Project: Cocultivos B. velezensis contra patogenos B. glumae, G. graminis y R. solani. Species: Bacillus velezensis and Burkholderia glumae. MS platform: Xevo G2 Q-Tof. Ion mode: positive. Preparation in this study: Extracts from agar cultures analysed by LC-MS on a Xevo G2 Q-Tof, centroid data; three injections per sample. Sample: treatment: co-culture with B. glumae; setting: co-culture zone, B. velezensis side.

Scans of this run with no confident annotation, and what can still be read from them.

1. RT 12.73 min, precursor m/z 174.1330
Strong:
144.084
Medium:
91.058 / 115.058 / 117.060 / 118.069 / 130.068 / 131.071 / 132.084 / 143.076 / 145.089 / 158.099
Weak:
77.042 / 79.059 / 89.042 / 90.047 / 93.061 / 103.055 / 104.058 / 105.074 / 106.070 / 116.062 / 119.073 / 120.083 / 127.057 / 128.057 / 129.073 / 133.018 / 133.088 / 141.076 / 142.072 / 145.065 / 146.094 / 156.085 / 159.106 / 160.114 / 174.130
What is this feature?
Mass differences fit C4H8 to 118.069.

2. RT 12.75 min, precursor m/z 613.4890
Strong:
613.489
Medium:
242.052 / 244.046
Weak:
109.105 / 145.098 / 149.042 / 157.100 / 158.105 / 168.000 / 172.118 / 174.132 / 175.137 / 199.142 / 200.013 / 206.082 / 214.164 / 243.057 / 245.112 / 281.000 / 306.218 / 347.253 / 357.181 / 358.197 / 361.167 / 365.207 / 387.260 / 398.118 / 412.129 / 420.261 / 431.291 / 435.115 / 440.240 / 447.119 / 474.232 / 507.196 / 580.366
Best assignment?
By mass alone: 145.098 C6H13N2O2+.

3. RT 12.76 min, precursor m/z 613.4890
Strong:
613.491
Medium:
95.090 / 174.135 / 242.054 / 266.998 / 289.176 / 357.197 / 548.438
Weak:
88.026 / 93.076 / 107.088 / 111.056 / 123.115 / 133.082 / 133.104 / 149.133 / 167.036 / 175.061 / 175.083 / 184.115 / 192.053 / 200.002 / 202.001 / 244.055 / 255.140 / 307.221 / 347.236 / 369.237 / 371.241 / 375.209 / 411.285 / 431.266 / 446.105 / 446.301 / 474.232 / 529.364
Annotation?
By mass alone: 174.135 C6H16N5O+, 149.133 C11H17+, 111.056 C5H7N2O+.

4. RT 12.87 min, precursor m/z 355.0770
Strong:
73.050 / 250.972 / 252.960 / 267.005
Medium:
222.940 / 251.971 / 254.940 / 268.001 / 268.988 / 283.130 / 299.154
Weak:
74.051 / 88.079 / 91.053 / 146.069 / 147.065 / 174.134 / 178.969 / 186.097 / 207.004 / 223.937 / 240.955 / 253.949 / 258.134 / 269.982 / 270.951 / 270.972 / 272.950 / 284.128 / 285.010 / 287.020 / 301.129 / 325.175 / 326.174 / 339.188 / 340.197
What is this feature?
Likely inorganic or metal-containing ion.

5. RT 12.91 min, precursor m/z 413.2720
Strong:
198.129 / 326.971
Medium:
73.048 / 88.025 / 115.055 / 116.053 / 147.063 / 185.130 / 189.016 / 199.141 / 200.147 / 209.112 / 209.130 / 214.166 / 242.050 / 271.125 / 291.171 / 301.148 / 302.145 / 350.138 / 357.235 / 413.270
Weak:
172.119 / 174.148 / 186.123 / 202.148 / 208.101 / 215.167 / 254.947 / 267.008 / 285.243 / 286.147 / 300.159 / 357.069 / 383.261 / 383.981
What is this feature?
By mass alone: 115.055 C9H7+.

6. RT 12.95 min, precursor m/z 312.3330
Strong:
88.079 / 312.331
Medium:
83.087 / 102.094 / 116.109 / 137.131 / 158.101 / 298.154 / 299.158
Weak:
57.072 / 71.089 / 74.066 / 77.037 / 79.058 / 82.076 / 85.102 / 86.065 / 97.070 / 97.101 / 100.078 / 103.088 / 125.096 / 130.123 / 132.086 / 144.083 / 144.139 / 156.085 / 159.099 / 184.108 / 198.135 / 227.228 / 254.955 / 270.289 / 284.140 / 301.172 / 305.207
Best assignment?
By mass alone: 97.101 C7H13+, 85.102 C6H13+.

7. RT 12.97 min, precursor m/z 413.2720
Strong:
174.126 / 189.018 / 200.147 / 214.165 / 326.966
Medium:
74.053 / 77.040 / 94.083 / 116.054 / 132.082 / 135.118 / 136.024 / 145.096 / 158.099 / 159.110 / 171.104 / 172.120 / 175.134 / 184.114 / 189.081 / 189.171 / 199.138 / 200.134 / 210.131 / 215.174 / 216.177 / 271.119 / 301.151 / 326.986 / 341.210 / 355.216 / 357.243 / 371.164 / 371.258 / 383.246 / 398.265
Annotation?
By mass alone: 172.120 C6H14N5O+, 135.118 C10H15+, 132.082 C9H10N+.

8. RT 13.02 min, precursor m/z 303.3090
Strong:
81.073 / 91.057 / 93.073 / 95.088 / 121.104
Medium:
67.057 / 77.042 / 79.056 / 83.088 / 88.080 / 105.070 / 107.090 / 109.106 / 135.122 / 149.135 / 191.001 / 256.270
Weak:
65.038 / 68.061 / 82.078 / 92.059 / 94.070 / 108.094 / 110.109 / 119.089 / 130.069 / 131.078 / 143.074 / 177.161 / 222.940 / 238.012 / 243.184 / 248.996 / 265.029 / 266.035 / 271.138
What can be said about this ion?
By mass alone: 65.038 C5H5+.

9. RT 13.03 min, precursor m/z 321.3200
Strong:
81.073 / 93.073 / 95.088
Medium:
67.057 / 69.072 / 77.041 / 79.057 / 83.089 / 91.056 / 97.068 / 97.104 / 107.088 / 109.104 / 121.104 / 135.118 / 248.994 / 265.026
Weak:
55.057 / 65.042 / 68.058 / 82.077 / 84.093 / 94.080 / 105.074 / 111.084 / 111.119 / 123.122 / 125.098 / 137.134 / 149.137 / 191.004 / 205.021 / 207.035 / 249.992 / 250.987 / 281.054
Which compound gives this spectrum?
By mass alone: 91.056 C7H7+. Commonly read as 91.056 (benzyl or tropylium), though other structures fit.

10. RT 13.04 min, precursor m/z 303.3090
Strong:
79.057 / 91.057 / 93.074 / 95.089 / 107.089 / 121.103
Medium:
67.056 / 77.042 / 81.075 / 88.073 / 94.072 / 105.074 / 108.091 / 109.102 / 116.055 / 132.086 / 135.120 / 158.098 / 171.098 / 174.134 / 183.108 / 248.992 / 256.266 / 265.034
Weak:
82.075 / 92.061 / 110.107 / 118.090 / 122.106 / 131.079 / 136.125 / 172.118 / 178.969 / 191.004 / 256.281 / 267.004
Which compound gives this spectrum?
Unknown.

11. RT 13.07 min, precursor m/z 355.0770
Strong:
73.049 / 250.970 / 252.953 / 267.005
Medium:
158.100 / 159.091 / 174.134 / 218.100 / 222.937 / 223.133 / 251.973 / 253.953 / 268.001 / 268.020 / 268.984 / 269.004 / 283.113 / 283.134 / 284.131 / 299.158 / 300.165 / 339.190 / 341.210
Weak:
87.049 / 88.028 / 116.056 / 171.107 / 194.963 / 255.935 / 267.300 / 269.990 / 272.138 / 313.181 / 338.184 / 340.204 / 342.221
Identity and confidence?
Likely inorganic or metal-containing ion. This scan alone may not settle the call.

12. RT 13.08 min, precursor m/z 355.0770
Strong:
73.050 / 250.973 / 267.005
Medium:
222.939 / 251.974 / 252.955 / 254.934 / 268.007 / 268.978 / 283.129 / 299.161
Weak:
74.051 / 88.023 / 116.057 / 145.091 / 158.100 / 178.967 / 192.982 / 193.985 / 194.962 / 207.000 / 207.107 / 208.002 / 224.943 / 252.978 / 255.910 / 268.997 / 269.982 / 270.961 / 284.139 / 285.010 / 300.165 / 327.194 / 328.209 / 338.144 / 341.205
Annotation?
Likely inorganic or metal-containing ion.

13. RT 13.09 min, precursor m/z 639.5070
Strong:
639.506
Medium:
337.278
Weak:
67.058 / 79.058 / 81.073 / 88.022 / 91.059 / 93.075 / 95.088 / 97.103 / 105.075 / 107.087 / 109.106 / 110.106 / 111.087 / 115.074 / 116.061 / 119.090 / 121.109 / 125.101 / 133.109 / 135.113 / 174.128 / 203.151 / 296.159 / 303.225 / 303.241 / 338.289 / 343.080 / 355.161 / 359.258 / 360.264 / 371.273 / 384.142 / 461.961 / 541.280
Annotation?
Best ion formula, uncertain: C41H67O5+. This scan alone may not settle the call.

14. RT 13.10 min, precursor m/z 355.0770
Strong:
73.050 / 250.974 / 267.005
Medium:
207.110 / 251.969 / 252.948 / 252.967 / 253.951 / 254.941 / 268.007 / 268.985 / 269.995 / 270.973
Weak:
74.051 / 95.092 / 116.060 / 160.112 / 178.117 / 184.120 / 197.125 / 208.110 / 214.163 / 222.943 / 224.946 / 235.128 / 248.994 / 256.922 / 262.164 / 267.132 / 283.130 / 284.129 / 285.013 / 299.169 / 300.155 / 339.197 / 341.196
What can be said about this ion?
Likely inorganic or metal-containing ion. This scan alone may not settle the call.

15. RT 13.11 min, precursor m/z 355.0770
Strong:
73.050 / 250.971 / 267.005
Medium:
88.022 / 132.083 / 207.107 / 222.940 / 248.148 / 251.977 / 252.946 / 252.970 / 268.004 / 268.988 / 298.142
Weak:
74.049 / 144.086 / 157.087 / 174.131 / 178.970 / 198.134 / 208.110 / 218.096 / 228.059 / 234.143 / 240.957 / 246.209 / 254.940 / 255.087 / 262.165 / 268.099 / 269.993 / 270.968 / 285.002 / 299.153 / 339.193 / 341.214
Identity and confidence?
Likely inorganic or metal-containing ion. This scan alone may not settle the call.

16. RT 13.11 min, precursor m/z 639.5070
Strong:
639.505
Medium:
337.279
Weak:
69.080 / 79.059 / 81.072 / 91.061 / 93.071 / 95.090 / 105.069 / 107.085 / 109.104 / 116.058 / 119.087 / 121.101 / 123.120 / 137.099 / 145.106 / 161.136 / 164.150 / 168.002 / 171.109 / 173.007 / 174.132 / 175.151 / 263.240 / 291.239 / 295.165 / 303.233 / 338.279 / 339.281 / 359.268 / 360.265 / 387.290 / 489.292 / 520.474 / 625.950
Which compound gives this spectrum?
Best ion formula, uncertain: C41H67O5+. This scan alone may not settle the call.
